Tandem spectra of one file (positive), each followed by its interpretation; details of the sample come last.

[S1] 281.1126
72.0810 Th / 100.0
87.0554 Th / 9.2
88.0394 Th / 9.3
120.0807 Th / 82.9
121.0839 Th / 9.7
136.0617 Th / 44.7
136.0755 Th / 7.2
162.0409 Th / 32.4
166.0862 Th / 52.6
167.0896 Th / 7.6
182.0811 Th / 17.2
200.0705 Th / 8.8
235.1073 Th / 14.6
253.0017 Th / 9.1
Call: [M+H]+ of C13H16N2O5; probably Asp-Phe, NC(CC(=O)O)C(=O)NC(Cc1ccccc1)C(=O)O or a near isomer. (p = 0.83). Retention time: 56 s.
Fragment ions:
- m/z 235.1073 C12H15N2O3+ (loss of CH2O2)
- m/z 200.0705 C12H10NO2+ (loss of CH7NO3)
- m/z 182.0811 C9H12NO3+ (loss of C4H5NO2)
- m/z 166.0862 C9H12NO2+ (loss of C4H5NO3)
- m/z 136.0755 C8H10NO+ (loss of C5H7NO4)
- m/z 120.0807 C8H10N+ (loss of C5H7NO5)
- m/z 88.0394 C3H6NO2+ (loss of C10H11NO3)
- m/z 87.0554 C3H7N2O+ (loss of C10H10O4)
- m/z 72.0810 C4H10N+
Possible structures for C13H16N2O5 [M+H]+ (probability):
- Asp-Phe, NC(CC(=O)O)C(=O)NC(Cc1ccccc1)C(=O)O: 83%
- something else: 17%

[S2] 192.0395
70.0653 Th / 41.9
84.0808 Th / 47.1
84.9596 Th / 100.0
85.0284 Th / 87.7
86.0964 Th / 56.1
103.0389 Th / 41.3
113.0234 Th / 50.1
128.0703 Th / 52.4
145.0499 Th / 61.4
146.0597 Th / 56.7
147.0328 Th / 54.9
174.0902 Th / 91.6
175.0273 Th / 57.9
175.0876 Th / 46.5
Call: Small ions: 113.0234 C5H5O3+, 85.0284 C4H5O2+. Retention time: 23 s.

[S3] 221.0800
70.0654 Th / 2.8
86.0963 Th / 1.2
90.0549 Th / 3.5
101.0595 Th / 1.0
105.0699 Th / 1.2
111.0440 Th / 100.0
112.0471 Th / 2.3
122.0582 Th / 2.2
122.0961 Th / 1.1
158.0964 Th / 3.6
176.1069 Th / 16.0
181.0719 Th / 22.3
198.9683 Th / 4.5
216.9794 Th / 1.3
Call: Best ion formula, uncertain: C12H13O4+. Possibly formed in the source. (p = 0.87). Retention time: 36 s.
Fragment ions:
- m/z 111.0440 C6H7O2+ (loss of C6H6O2)

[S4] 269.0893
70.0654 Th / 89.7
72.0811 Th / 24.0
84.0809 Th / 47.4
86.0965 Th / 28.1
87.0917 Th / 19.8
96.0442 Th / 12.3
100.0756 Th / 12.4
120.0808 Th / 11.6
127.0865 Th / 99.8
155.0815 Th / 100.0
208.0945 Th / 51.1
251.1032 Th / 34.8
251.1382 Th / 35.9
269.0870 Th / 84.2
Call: Small ions: 155.0815 C7H11N2O2+, 127.0865 C6H11N2O+, 120.0808 C8H10N+, 100.0756 C5H10NO+, 96.0442 C5H6NO+, 87.0917 C4H11N2+, 86.0965 C5H12N+, 84.0809 C5H10N+, 72.0811 C4H10N+, 70.0654 C4H8N+. Retention time: 29 s.

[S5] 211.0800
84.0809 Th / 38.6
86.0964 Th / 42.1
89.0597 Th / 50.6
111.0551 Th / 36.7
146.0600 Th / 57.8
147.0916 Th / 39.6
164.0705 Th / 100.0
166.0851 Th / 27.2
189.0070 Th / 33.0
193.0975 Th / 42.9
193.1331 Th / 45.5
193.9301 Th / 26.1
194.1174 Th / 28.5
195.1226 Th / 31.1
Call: Small ions: 111.0551 C5H7N2O+, 89.0597 C4H9O2+. Retention time: 28 s.

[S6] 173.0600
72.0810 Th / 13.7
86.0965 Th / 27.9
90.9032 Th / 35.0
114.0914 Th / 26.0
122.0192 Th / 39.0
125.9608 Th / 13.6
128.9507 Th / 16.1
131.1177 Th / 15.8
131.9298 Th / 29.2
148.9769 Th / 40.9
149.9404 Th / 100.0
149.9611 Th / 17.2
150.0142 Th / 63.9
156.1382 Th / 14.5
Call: No confident match or formula. Retention time: 36 s.

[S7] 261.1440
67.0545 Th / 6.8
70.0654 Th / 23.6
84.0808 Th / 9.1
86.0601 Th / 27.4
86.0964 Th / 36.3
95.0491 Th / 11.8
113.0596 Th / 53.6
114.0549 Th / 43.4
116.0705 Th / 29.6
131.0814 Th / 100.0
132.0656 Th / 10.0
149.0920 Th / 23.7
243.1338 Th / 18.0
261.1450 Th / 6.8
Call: Likely CC(=CC(=O)N(O)CCCC(N)C(=O)O)CCO (C11H20N2O5, [M+H]+). (p = 0.76). Retention time: 25 s.
Fragment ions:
- m/z 261.1450 precursor
- m/z 243.1338 C11H19N2O4+ (loss of H2O)
- m/z 149.0920 C5H13N2O3+ (loss of C6H8O2)
- m/z 132.0656 C5H10NO3+ (loss of C6H11NO2)
- m/z 131.0814 C5H11N2O2+ (loss of C6H10O3)
- m/z 116.0705 C5H10NO2+ (loss of C6H11NO3)
- m/z 114.0549 C5H8NO2+ (loss of C6H13NO3)
- m/z 113.0596 C6H9O2+ (loss of C5H12N2O3)
- m/z 95.0491 C6H7O+ (loss of C5H14N2O4)
- m/z 86.0964 C5H12N+ (loss of C6H9NO5)
- m/z 86.0601 C4H8NO+ (loss of C7H13NO4)
- m/z 84.0808 C5H10N+ (loss of C6H11NO5)
- m/z 70.0654 C4H8N+ (loss of C7H13NO5)
- m/z 67.0545 C5H7+ (loss of C6H14N2O5)
Possible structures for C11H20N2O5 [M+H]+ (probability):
- CC(=CC(=O)N(O)CCCC(N)C(=O)O)CCO: 76%
- something else: 24%

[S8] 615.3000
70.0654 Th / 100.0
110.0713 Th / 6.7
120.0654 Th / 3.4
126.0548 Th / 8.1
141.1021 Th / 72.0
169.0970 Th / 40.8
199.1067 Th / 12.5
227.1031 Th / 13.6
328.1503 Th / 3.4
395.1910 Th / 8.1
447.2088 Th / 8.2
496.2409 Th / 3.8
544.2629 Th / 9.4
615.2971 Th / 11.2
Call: Small ions: 169.0970 C8H13N2O2+, 141.1021 C7H13N2O+, 126.0548 C6H8NO2+, 110.0713 C5H8N3+, 70.0654 C4H8N+. Retention time: 30 s.

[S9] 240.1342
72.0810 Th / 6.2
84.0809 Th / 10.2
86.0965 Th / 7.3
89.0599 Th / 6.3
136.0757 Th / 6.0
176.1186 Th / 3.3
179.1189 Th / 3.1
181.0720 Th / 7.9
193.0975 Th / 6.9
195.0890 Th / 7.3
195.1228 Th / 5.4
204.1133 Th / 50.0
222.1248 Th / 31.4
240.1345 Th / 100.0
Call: Likely formula C11H17N3O3 ([M+H]+, ion C11H18N3O3+). (p = 0.75). Retention time: 35 s.
Fragment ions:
- m/z 240.1345 precursor
- m/z 204.1133 C11H14N3O+ (loss of 2 H2O)
- m/z 195.0890 C10H13NO3+•
- m/z 193.0975 C10H13N2O2+ (loss of CH5NO)
- m/z 176.1186 C10H14N3+ (loss of CH2O2 + H2O)
- m/z 136.0757 C8H10NO+ (loss of C3H8N2O2)
- m/z 86.0965 C5H12N+ (loss of C6H6N2O3)
- m/z 84.0809 C5H10N+ (loss of C6H8N2O3)
- m/z 72.0810 C4H10N+ (loss of C7H8N2O3)
Possible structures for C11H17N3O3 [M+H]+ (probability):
- CC12CC3C4NC(=N)NC3(C)C(O)(CC1O4)O2: 13%
- CC12CC3=CNC(=N)NC3(C)C(O)(CC1O)O2: 12%
- CC12CC3CNC(=N)NC3(C)C(O)(CC1=O)O2: 6%
- something else: 69%

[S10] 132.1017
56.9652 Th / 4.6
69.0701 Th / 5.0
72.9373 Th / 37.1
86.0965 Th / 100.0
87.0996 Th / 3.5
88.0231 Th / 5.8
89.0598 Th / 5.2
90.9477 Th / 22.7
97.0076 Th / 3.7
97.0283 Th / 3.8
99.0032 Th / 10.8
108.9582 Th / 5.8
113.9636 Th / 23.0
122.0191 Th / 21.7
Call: Likely formula C6H13NO2 ([M+H]+, ion C6H14NO2+). Some main peaks are unassigned, so the spectrum may be mixed. Retention time: 54 s.

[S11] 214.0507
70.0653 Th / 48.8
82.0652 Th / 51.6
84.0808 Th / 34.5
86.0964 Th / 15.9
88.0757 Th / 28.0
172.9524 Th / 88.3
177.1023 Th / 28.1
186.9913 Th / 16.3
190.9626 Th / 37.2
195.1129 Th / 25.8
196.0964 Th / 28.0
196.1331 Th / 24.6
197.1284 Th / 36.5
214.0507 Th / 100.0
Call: Best ion formula, uncertain: C7H13NNaO3S+. This spectrum alone may not be enough to confirm it. Retention time: 40 s.

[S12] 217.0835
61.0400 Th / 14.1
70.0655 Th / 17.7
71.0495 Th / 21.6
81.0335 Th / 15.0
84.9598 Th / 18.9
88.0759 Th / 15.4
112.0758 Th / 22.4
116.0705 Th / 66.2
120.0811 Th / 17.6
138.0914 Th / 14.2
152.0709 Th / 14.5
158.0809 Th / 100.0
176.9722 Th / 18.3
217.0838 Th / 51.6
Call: Small ions: 158.0809 C7H12NO3+, 152.0709 C8H10NO2+, 138.0914 C8H12NO+, 116.0705 C5H10NO2+, 112.0758 C6H10NO+, 88.0759 C4H10NO+, 81.0335 C5H5O+, 71.0495 C4H7O+, 70.0655 C4H8N+. Retention time: 52 s.

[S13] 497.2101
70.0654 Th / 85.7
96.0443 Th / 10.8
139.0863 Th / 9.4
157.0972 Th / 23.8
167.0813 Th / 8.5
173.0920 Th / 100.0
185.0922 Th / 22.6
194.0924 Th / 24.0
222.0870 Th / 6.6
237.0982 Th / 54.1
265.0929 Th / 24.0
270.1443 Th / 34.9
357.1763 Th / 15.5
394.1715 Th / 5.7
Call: Small ions: 173.0920 C7H13N2O3+, 167.0813 C8H11N2O2+, 157.0972 C7H13N2O2+, 139.0863 C7H11N2O+, 96.0443 C5H6NO+, 70.0654 C4H8N+. Candidate ion formulas, none certain: C18H33N4O12+ 0.08. Retention time: 26 s.

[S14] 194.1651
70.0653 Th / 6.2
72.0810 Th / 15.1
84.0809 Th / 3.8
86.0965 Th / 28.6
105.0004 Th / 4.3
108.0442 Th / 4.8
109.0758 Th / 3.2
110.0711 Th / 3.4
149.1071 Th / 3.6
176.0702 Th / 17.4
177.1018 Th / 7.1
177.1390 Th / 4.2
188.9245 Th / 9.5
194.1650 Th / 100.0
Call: Likely formula C11H19N3 ([M+H]+, ion C11H20N3+). (p = 0.74). Retention time: 19 s.
Fragment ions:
- m/z 194.1650 precursor
- m/z 177.1390 C11H17N2+ (loss of NH3)
- m/z 149.1071 C9H13N2+ (loss of C2H7N)
- m/z 110.0711 C5H8N3+ (loss of C6H12)
- m/z 109.0758 C6H9N2+ (loss of C5H11N)
- m/z 86.0965 C5H12N+ (loss of C6H8N2)
- m/z 84.0809 C5H10N+ (loss of C6H10N2)
- m/z 72.0810 C4H10N+ (loss of C7H10N2)
- m/z 70.0653 C4H8N+ (loss of C7H12N2)

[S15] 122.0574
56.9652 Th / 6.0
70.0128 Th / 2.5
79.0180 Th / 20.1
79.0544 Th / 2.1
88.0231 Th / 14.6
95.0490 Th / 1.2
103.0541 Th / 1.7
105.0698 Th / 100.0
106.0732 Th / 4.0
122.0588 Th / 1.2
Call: Unassigned. Retention time: 36 s.

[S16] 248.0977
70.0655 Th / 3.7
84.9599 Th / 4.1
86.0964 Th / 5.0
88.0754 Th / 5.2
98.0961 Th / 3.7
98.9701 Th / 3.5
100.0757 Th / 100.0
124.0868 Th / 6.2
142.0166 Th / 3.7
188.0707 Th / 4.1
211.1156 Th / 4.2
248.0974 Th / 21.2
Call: No annotation. Retention time: 54 s.

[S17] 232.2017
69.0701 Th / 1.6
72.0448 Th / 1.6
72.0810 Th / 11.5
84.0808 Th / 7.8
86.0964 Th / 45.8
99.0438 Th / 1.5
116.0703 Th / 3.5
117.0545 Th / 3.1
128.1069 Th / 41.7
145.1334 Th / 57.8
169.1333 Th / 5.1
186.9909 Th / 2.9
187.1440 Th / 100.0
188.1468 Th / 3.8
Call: Likely formula C11H22N2O2 ([M+NH4]+, ion C11H26N3O2+). Class: Carboxylic acids and derivatives. (p = 0.89). Retention time: 41 s.
Fragment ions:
- m/z 187.1440 C9H19N2O2+ (loss of C2H7N)
- m/z 169.1333 C9H17N2O+ (loss of C2H9NO)
- m/z 145.1334 C7H17N2O+ (loss of C4H9NO)
- m/z 128.1069 C7H14NO+ (loss of C4H12N2O)
- m/z 86.0964 C5H12N+ (loss of C6H14N2O2)
- m/z 84.0808 C5H10N+ (loss of C6H16N2O2)
- m/z 72.0810 C4H10N+ (loss of C7H16N2O2)

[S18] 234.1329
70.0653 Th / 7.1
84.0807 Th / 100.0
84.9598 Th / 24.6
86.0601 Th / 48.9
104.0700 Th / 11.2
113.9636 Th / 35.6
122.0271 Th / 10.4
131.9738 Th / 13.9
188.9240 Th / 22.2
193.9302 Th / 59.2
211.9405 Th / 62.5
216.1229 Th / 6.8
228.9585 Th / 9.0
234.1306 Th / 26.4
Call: Small ions: 104.0700 C4H10NO2+, 86.0601 C4H8NO+, 84.0807 C5H10N+, 70.0653 C4H8N+. Retention time: 47 s.

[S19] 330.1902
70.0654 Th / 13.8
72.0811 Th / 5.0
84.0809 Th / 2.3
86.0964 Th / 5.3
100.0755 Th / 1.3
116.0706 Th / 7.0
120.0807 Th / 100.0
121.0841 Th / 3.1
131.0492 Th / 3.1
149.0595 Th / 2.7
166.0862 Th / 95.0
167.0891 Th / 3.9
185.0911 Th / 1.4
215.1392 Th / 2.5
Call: Candidate ion formulas, none certain: C16H28NO6+ 0.70. Assuming C16H28NO6+: main product ions: 166.0862 C9H12NO2+, 120.0807 C8H10N+, 116.0706 C5H10NO2+, 86.0964 C5H12N+, 72.0811 C4H10N+, 70.0654 C4H8N+. Retention time: 32 s.

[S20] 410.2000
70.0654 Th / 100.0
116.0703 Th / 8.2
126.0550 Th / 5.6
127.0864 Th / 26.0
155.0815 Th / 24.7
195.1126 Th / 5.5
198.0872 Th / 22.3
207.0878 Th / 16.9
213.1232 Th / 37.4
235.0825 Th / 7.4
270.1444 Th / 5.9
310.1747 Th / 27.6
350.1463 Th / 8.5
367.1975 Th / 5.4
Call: Small ions: 155.0815 C7H11N2O2+, 127.0864 C6H11N2O+, 126.0550 C6H8NO2+, 116.0703 C5H10NO2+, 70.0654 C4H8N+. Retention time: 35 s.

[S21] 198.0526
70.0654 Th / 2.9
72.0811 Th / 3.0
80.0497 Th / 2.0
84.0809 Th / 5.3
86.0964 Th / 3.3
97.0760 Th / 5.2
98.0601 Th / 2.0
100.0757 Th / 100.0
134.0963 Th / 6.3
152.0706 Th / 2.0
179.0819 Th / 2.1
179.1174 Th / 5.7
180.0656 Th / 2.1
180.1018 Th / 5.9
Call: Best ion formula, uncertain: C5H13NO5P+. (p = 0.61). Retention time: 33 s.
Fragment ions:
- m/z 100.0757 C5H10NO+ (loss of H3PO4)
- m/z 84.0809 C5H10N+ (loss of H3O5P)

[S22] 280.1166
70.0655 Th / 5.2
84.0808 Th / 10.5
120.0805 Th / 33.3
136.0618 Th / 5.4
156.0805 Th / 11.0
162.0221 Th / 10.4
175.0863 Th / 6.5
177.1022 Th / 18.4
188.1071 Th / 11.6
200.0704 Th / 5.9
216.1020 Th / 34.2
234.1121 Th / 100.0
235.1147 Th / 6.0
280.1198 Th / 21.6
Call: Likely formula C14H17NO5 ([M+H]+, ion C14H18NO5+). (p = 0.73). Retention time: 44 s.
Fragment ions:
- m/z 280.1198 precursor
- m/z 234.1121 C13H16NO3+ (loss of CH2O2)
- m/z 216.1020 C13H14NO2+ (loss of CH2O2 + H2O)
- m/z 200.0704 C12H10NO2+ (loss of C2H8O3)
- m/z 188.1071 C12H14NO+ (loss of C2H4O4)
- m/z 156.0805 C11H10N+ (loss of C3H8O5)
- m/z 120.0805 C8H10N+ (loss of C6H8O5)
- m/z 84.0808 C5H10N+ (loss of C9H8O5)
- m/z 70.0655 C4H8N+

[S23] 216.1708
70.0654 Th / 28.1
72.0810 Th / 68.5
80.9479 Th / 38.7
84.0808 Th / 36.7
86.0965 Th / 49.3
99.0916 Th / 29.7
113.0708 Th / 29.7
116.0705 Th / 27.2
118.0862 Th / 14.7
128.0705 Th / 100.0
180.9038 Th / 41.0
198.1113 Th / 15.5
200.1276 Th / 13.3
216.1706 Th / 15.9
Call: Best ion formula, uncertain: C10H22N3O2+. (p = 0.63). Retention time: 19 s.
Fragment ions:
- m/z 216.1706 precursor
- m/z 128.0705 C6H10NO2+ (loss of C4H12N2)
- m/z 118.0862 C5H12NO2+ (loss of C5H10N2)
- m/z 116.0705 C5H10NO2+ (loss of C5H12N2)
- m/z 113.0708 C5H9N2O+ (loss of C5H13NO)
- m/z 99.0916 C5H11N2+ (loss of C5H11NO2)
- m/z 86.0965 C5H12N+ (loss of C5H10N2O2)
- m/z 84.0808 C5H10N+ (loss of C5H12N2O2)
- m/z 72.0810 C4H10N+ (loss of C6H12N2O2)
- m/z 70.0654 C4H8N+ (loss of C6H14N2O2)

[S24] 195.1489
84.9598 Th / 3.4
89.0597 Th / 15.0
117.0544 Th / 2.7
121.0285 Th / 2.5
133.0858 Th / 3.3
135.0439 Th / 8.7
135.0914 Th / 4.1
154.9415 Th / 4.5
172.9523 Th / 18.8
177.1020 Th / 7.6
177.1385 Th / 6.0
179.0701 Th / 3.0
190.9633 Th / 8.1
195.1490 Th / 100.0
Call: Ion formula C11H19N2O+; adduct and structure open. This ion alone may not settle the call. Retention time: 37 s.

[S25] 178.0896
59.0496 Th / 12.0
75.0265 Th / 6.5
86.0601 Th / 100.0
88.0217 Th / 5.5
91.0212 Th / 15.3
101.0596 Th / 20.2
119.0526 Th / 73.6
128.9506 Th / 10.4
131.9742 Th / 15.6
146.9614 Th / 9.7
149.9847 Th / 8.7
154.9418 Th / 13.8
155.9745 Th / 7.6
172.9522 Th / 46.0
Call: Likely formula C7H15NO2S ([M+H]+, ion C7H16NO2S+). (p = 0.83). Retention time: 39 s.
Fragment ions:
- m/z 119.0526 C5H11OS+ (loss of C2H5NO)
- m/z 101.0596 C5H9O2+ (loss of C2H7NS)
- m/z 91.0212 C3H7OS+ (loss of C4H9NO)
- m/z 88.0217 C3H6NS+ (loss of C4H10O2)
- m/z 86.0601 C4H8NO+ (loss of C3H8OS)
- m/z 75.0265 C3H7S+ (loss of C4H9NO2)
- m/z 59.0496 C3H7O+ (loss of C4H9NOS)

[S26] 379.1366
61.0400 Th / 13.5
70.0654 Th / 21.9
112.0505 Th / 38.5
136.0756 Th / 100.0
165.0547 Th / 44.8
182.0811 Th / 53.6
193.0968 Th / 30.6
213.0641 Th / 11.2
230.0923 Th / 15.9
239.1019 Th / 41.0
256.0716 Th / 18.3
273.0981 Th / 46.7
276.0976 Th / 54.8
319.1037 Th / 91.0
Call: Small ions: 136.0756 C8H10NO+, 112.0505 C4H6N3O+, 70.0654 C4H8N+. Candidate ion formulas, none certain: C15H19N6O6+ 0.17. Retention time: 31 s.

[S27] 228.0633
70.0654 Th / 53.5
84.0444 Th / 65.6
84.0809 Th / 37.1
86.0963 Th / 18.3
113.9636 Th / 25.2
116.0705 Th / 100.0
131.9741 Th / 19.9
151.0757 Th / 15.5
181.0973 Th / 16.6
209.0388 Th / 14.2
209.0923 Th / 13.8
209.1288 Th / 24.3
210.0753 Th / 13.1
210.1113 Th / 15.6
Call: Best ion formula, uncertain: C8H15KNO4+. This ion alone may not settle the call. (p = 0.68). Retention time: 27 s.
Fragment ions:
- m/z 116.0705 C5H10NO2+ (loss of C3H5KO2)
- m/z 86.0963 C5H12N+ (loss of C3H3KO4)
- m/z 84.0809 C5H10N+ (loss of C3H5KO4)
- m/z 84.0444 C4H6NO+ (loss of C4H9KO3)
- m/z 70.0654 C4H8N+ (loss of C4H7KO4)

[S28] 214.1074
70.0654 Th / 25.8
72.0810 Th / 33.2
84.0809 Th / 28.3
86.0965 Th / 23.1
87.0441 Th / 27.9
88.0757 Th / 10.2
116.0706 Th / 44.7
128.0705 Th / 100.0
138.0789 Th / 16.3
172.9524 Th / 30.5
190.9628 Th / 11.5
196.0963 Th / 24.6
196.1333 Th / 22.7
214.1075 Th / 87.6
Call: Likely formula C10H15NO4 ([M+H]+, ion C10H16NO4+). (p = 0.72). Retention time: 34 s.
Fragment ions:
- m/z 214.1075 precursor
- m/z 196.0963 C10H14NO3+ (loss of H2O)
- m/z 128.0705 C6H10NO2+ (loss of C4H6O2)
- m/z 116.0706 C5H10NO2+ (loss of C5H6O2)
- m/z 88.0757 C4H10NO+ (loss of C6H6O3)
- m/z 87.0441 C4H7O2+ (loss of C6H9NO2)
- m/z 86.0965 C5H12N+ (loss of C5H4O4)
- m/z 84.0809 C5H10N+ (loss of C5H6O4)
- m/z 72.0810 C4H10N+ (loss of C6H6O4)
- m/z 70.0654 C4H8N+ (loss of C6H8O4)
Possible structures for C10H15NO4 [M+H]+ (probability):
- 3-[[(2-oxooxolan-3-yl)methylamino]methyl]oxolan-2-one, O=C1OCCC1CNCC1CCOC1=O: 10%
- something else: 90%

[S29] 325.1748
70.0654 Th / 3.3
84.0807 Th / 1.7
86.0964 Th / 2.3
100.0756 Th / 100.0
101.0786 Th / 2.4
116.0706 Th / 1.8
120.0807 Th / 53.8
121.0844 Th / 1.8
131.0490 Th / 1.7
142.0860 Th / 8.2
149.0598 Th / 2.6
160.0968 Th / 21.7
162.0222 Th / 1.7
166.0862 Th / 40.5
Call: Candidate ion formulas, none certain: C16H25N2O5+ 0.72. If right, neutral C16H24N2O5, [M+H]+. Assuming C16H25N2O5+: fragments: 166.0862 C9H12NO2+, 160.0968 C7H14NO3+, 142.0860 C7H12NO2+, 120.0807 C8H10N+, 100.0756 C5H10NO+. Retention time: 31 s.

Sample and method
Source: Homo sapiens
MS platform: Q Exactive
Study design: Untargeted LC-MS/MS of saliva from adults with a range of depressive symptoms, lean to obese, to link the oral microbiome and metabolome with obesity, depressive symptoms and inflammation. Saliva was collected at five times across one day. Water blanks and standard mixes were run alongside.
Extract: 80% methanol
Time: 19:00 h
Material: saliva
Title: SEED - Saliva Dataset
